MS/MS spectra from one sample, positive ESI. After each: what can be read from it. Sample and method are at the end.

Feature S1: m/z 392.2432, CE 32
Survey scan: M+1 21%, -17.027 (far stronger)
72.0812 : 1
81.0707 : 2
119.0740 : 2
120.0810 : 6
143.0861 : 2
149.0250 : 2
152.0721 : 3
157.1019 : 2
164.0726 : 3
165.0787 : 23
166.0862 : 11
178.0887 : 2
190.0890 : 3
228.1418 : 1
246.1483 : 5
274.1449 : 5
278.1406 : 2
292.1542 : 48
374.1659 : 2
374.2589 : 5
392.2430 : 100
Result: Composition C22H34NO5+; not identified further. A better scan would help confirm this. (p = 0.97). Retention time: 10.5 min.
Assigned peaks: 120.0810 C8H10N+ | 165.0787 C9H11NO2+• | 166.0862 C9H12NO2+ | 246.1483 C15H20NO2+ | 274.1449 C16H20NO3+ | 292.1542 C16H22NO4+ | 392.2430 C22H34NO5+ precursor

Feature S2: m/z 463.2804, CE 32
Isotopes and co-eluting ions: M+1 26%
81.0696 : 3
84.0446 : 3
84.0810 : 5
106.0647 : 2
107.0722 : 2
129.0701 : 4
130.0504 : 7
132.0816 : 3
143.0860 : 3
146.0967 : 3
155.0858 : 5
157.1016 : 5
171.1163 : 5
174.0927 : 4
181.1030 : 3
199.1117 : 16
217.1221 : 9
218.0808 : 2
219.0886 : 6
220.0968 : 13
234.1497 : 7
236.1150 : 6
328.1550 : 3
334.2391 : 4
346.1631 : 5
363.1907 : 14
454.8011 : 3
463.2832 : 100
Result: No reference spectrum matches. Formula: undetermined. Mass differences fit C5H7NO3 to 334.2391. Fragments with one fitting formula: 157.1016 C12H13+, 155.0858 C12H11+, 146.0967 C10H12N+, 143.0860 C11H11+, 130.0504 C5H8NO3+, 129.0701 C10H9+, 106.0647 C7H8N+, 84.0810 C5H10N+, 84.0446 C4H6NO+, 81.0696 C6H9+. Often a marker: 84.0810 (lysine or pipecolate immonium), 84.0446 (glutamate or glutamine fragment); isomers are possible. Retention time: 10.6 min.

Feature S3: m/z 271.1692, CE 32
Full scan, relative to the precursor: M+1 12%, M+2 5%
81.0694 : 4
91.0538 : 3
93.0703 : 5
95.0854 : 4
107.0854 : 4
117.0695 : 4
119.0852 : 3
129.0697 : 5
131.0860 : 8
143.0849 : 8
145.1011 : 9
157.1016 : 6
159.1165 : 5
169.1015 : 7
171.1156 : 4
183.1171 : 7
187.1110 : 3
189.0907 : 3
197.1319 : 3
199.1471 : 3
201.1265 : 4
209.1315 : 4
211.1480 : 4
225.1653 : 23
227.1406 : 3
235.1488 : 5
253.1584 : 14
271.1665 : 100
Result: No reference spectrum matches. Formula: undetermined. Mass differences fit H2O to 253.1584, 2 H2O to 235.1488, C2H4O2 to 211.1480. Fragments with one fitting formula: 169.1015 C13H13+, 159.1165 C12H15+, 157.1016 C12H13+, 145.1011 C11H13+, 131.0860 C10H11+, 129.0697 C10H9+, 119.0852 C9H11+, 117.0695 C9H9+, 107.0854 C8H11+, 95.0854 C7H11+, 93.0703 C7H9+, 91.0538 C7H7+, 81.0694 C6H9+. Retention time: 10.5 min.

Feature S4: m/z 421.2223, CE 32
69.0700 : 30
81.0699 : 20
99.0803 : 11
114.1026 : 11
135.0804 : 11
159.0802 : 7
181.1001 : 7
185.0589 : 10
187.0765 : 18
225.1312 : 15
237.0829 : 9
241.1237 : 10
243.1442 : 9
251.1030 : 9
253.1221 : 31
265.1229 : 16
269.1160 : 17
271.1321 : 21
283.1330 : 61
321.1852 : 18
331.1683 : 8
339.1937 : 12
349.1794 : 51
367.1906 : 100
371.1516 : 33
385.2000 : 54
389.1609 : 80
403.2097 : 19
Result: Composition C23H33O7+; not identified further. The spectrum may be mixed. Retention time: 10.5 min.

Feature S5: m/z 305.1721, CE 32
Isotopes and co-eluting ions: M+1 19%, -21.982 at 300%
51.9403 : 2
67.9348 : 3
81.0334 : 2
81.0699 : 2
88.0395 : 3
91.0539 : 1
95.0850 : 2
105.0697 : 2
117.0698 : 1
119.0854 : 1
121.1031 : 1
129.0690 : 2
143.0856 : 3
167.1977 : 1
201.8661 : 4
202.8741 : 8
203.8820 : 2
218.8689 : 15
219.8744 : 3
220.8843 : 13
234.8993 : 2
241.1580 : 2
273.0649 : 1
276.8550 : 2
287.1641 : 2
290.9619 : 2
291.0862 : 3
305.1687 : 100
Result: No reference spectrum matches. Formula: undetermined. Fragments with one fitting formula: 119.0854 C9H11+, 105.0697 C8H9+, 91.0539 C7H7+, 88.0395 C3H6NO2+, 81.0699 C6H9+, 81.0334 C5H5O+. Retention time: 10.5 min.

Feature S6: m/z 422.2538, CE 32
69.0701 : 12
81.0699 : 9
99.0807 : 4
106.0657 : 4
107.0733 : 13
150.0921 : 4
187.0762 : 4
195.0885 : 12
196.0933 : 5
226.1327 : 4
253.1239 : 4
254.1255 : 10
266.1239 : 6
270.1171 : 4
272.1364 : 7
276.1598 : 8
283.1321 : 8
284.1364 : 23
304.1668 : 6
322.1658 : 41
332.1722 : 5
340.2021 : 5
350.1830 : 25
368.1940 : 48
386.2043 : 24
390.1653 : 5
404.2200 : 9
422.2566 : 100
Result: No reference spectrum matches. Formula: undetermined. Fragments with one fitting formula: 106.0657 C7H8N+, 99.0807 C6H11O+, 81.0699 C6H9+, 69.0701 C5H9+. The spectrum may be mixed. Retention time: 10.6 min.

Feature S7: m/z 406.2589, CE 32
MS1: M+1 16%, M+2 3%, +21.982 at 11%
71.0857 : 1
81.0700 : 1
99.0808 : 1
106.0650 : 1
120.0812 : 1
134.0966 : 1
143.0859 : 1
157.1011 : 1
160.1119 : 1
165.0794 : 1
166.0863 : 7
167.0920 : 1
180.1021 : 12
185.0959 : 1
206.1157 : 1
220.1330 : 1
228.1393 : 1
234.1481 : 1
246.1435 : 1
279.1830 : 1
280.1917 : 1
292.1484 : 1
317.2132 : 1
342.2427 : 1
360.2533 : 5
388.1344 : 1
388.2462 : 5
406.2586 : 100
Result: Tentative composition C23H36NO5+. (p = 0.70). Retention time: 10.5 min.
Assigned peaks: 71.0857 C5H11+ | 81.0700 C6H9+ | 99.0808 C6H11O+ | 106.0650 C7H8N+ | 120.0812 C8H10N+ | 134.0966 C9H12N+ | 143.0859 C11H11+ | 157.1011 C12H13+ | 160.1119 C11H14N+ | 165.0794 C9H11NO2+• | 166.0863 C9H12NO2+ | 180.1021 C10H14NO2+ | 185.0959 C13H13O+ | 220.1330 C13H18NO2+ | 228.1393 C15H18NO+ | 234.1481 C14H20NO2+ | 280.1917 C16H26NO3+ | 342.2427 C22H32NO2+ loss of CH2O2 + H2O | 360.2533 C22H34NO3+ loss of CH2O2 | 406.2586 C23H36NO5+ precursor

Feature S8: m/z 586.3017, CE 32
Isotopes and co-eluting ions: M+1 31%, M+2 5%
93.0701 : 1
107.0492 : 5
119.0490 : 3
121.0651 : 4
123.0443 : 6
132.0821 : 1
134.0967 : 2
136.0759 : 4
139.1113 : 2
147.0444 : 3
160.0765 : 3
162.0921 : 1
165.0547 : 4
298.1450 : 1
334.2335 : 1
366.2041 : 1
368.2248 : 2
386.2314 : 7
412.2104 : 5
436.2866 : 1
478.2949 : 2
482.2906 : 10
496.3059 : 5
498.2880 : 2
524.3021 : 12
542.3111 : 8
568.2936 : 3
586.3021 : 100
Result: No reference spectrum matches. Formula: undetermined. Mass differences fit CO2 to 542.3111. Fragments with one fitting formula: 136.0759 C8H10NO+, 134.0967 C9H12N+, 123.0443 C7H7O2+, 121.0651 C8H9O+, 107.0492 C7H7O+, 93.0701 C7H9+. Often a marker: 136.0759 (tyrosine immonium); isomers are possible. Retention time: 10.6 min.

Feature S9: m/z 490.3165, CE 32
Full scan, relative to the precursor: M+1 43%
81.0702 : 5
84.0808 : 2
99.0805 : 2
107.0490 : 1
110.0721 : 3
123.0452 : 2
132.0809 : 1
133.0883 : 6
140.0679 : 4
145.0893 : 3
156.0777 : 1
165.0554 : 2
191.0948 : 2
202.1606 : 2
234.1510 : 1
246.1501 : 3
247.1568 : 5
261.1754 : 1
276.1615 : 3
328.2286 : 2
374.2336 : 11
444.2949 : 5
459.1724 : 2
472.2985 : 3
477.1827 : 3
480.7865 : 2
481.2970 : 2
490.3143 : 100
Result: Composition C28H44NO6+; not identified further. A better scan would help confirm this. (p = 0.93). Retention time: 10.6 min.
Assigned peaks: 81.0702 C6H9+ | 84.0808 C5H10N+ | 99.0805 C6H11O+ | 107.0490 C7H7O+ | 132.0809 C9H10N+ | 145.0893 C10H11N+• | 165.0554 C9H9O3+ | 191.0948 C11H13NO2+• | 246.1501 C15H20NO2+ | 247.1568 C15H21NO2+• | 328.2286 C21H30NO2+ | 374.2336 C22H32NO4+ | 490.3143 C28H44NO6+ precursor

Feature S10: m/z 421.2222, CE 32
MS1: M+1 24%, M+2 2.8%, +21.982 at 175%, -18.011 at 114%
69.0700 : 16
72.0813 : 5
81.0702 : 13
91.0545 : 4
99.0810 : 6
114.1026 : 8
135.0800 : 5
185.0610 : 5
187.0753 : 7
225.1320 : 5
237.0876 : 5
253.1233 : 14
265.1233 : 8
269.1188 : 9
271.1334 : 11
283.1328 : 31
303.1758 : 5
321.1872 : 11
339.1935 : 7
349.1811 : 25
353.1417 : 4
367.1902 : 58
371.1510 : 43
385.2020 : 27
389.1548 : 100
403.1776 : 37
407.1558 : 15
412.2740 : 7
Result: Composition C23H33O7+; not identified further. Retention time: 10.6 min.

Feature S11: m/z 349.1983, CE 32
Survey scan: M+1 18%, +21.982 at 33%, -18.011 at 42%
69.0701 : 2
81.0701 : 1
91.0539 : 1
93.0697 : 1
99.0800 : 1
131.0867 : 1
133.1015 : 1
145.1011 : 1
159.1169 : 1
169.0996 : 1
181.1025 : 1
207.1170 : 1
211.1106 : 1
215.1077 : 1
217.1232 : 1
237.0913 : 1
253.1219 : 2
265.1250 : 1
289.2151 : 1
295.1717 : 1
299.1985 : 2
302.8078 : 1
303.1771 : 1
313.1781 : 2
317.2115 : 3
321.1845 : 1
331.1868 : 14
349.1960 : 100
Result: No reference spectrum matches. Formula: undetermined. Mass differences fit H2O to 331.1868, 2 H2O to 313.1781. Fragments with one fitting formula: 159.1169 C12H15+, 145.1011 C11H13+, 93.0697 C7H9+, 91.0539 C7H7+, 81.0701 C6H9+, 69.0701 C5H9+. Retention time: 10.6 min.

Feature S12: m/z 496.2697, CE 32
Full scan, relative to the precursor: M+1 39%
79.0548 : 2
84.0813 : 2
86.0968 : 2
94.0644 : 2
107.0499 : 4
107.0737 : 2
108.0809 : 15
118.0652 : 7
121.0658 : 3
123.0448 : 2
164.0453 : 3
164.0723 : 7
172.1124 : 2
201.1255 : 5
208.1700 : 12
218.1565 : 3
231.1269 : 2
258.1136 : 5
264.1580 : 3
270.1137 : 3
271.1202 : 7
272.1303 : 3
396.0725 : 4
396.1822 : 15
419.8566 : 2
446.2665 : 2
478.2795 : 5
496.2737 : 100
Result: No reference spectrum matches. Formula: undetermined. Fragments with one fitting formula: 172.1124 C12H14N+, 118.0652 C8H8N+, 108.0809 C7H10N+, 86.0968 C5H12N+, 84.0813 C5H10N+, 79.0548 C6H7+. Retention time: 10.6 min.

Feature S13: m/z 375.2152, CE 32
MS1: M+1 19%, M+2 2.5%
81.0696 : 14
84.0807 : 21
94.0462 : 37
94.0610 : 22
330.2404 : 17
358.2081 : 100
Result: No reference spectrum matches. Formula: undetermined. Fragments with one fitting formula: 84.0807 C5H10N+, 81.0696 C6H9+. Often a marker: 84.0807 (lysine or pipecolate immonium); isomers are possible. Retention time: 10.5 min.

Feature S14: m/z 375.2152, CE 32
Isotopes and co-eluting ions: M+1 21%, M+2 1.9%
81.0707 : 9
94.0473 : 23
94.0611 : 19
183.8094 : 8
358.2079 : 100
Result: Composition C20H32NaO5+; not identified further. A better scan would help confirm this. Retention time: 10.6 min.

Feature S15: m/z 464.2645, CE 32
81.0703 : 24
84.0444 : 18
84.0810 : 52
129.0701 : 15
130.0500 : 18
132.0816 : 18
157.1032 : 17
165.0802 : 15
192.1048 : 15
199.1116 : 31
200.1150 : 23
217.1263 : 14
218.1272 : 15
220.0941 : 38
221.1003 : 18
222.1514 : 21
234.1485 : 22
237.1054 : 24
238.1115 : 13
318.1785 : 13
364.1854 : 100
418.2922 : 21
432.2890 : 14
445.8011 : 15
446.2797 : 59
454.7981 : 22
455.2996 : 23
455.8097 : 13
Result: Tentative composition C25H38NO7+. A better scan would help confirm this. The spectrum may be mixed. Retention time: 10.5 min.

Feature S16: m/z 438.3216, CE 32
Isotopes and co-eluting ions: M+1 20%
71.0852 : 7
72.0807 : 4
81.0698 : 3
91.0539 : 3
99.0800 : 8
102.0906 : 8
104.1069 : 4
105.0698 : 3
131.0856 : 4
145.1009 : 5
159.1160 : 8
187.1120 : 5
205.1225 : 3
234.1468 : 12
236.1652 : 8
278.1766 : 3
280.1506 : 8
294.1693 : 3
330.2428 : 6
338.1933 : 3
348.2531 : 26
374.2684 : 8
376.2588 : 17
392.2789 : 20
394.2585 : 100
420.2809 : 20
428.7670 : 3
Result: Tentative composition C25H44NO5+. (p = 0.63). Retention time: 10.5 min.
Assigned peaks: 71.0852 C5H11+ | 72.0807 C4H10N+ | 99.0800 C6H11O+ | 102.0906 C5H12NO+ | 104.1069 C5H14NO+ | 131.0856 C10H11+ | 145.1009 C11H13+ | 159.1160 C12H15+ | 187.1120 C13H15O+ | 236.1652 C14H22NO2+ | 348.2531 C21H34NO3+ loss of C4H10O2 | 374.2684 C23H36NO3+ loss of C2H8O2 | 392.2789 C23H38NO4+ loss of C2H6O | 394.2585 C22H36NO5+ loss of C3H8

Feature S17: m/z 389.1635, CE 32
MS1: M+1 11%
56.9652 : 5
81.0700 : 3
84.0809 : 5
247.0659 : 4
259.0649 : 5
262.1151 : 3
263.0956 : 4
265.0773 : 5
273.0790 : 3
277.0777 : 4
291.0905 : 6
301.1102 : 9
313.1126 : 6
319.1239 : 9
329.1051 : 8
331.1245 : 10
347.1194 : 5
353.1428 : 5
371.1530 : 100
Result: Reads as metal adduct ion. (p = 0.52). Retention time: 10.6 min.

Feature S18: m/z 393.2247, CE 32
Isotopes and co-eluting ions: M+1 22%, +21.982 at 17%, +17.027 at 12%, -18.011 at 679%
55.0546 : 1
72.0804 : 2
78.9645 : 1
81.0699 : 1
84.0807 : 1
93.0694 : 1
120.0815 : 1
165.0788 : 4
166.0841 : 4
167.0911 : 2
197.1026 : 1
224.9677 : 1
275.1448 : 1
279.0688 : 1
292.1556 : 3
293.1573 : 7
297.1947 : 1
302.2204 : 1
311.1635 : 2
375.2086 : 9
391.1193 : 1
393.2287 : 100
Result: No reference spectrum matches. Formula: undetermined. Fragments with one fitting formula: 120.0815 C8H10N+, 93.0694 C7H9+, 84.0807 C5H10N+, 81.0699 C6H9+, 72.0804 C4H10N+, 55.0546 C4H7+. Retention time: 10.6 min.

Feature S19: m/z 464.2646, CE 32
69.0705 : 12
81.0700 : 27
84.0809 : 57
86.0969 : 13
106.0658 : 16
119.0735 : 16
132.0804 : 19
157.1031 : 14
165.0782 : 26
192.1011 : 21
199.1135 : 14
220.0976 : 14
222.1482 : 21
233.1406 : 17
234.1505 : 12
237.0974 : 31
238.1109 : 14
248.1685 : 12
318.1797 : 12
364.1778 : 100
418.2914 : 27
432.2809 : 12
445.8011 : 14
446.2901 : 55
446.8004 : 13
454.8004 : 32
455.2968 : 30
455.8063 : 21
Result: Tentative composition C25H38NO7+. A better scan would help confirm this. The spectrum may be mixed. Retention time: 10.6 min.

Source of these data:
Species: Homo sapiens
Mass spectrometer: Thermo Q Exactive HF-X Orbitrap
Preparation in this study: Seminal plasma (50 µL) extracted with methanol containing tryptophan-d5, dried, reconstituted in water-methanol; reversed-phase UPLC HSS T3 C18, Q Exactive HF-X Orbitrap.
This injection: clinical group: low semen quality; material: seminal plasma; birth outcome: Live birth; seminal quality: LSQ
Project: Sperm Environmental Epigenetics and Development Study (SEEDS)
